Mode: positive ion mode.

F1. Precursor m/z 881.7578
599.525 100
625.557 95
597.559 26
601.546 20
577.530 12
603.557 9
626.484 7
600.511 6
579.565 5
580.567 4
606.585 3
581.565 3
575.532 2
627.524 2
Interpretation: Best ion formula, uncertain: C55H102NaO6+. It comes off at 28.3 min.
Annotated peaks: m/z 603.557 C36H75O6+ | m/z 599.525 C36H71O6+ | m/z 577.530 C39H70NaO+

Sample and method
Acquired on: LTQ Velos ETD
Study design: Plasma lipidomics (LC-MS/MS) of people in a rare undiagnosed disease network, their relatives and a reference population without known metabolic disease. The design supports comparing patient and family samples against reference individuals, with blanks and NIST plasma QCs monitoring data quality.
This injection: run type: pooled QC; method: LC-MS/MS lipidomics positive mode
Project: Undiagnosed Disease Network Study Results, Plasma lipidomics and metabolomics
